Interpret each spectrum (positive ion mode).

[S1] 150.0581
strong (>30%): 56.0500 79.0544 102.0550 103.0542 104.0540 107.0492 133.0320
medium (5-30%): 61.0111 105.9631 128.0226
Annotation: [M+H]+ of C5H11NO2S, probably Methionine, CSCCC(N)C(=O)O. Class: Carboxylic acids and derivatives. Retention time: 33 s.
Possible structures for C5H11NO2S [M+H]+ (probability): 84% Methionine, CSCCC(N)C(=O)O; 16% other
Peaks: 56.0500 C3H6N+ loss of C2H6O2S; 61.0111 C2H5S+ loss of C3H7NO2; 102.0550 C4H8NO2+ loss of CH4S; 104.0540 C4H10NS+ loss of CH2O2; 133.0320 C5H9O2S+ loss of NH3

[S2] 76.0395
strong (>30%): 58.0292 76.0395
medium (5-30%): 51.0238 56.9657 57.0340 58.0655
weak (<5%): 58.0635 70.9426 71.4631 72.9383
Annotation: Likely formula C2H5NO2 ([M+H]+, ion C2H6NO2+). Retention time: 34 s.

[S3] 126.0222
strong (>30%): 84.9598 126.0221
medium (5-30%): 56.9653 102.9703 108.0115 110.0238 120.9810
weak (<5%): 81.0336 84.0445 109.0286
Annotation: Composition C2H8NO3S+; not identified further. Much of the strong signal is not assigned to this ion. Retention time: 35 s.

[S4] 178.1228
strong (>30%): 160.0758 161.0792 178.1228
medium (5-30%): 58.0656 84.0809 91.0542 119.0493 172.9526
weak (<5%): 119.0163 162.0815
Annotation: Composition C11H16NO+; not identified further. This scan alone may not settle the call. Much of the strong signal is not assigned to this ion. Retention time: 35 s.

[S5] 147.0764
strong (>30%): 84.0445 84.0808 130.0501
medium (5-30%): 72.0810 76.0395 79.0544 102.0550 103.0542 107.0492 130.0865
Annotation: [M+H]+ of C5H10N2O3, probably Glutamine, NC(=O)CCC(N)C(=O)O. Retention time: 36 s.
Possible structures for C5H10N2O3 [M+H]+ (probability): 90% Glutamine, NC(=O)CCC(N)C(=O)O; 10% other
Peaks: 72.0810 C4H10N+ loss of CHNO3; 76.0395 C2H6NO2+ loss of C3H5NO; 84.0445 C4H6NO+ loss of CH5NO2; 102.0550 C4H8NO2+ loss of CH3NO; 130.0501 C5H8NO3+ loss of NH3

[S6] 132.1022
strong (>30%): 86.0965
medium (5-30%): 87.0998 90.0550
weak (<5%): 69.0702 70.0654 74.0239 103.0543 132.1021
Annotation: Tentatively Leucine, CC(C)CC(N)C(=O)O or a related isomer (C6H13NO2, [M+H]+). Retention time: 37 s.
Possible structures for C6H13NO2 [M+H]+ (probability): 55% Leucine, CC(C)CC(N)C(=O)O; 6% Isoleucine, CCC(C)C(N)C(=O)O; 39% other
Peaks: 86.0965 C5H12N+ loss of CH2O2; 90.0550 C3H8NO2+ loss of C3H6; 132.1021 precursor

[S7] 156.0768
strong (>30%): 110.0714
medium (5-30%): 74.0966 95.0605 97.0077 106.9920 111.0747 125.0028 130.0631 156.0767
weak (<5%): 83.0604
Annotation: [M+H]+ of C6H9N3O2, probably histidine, NC(Cc1c[nH]cn1)C(=O)O. Retention time: 39 s.
Possible structures for C6H9N3O2 [M+H]+ (probability): 76% histidine, NC(Cc1c[nH]cn1)C(=O)O; 24% other
Peaks: 95.0605 C5H7N2+ loss of CH3NO2; 110.0714 C5H8N3+ histidine immonium; 156.0767 precursor

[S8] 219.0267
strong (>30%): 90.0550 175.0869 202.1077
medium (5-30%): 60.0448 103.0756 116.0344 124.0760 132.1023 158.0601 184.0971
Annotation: Fragments with one fitting formula: 116.0344 C4H6NO3+, 90.0550 C3H8NO2+, 60.0448 C2H6NO+. No formula scored well. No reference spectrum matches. Retention time: 40 s.

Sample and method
Sample origin: Mus musculus
Instrument: Q-Exactive
Preparation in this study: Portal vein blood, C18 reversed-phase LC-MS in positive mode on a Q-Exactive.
Genotype: LDLR knockout
Material: portal vein blood
Method: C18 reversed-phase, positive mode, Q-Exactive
Medium: high-fat diet
Dataset: Mouse Blood Metabolites
Tags: Mouse, Blood
MassIVE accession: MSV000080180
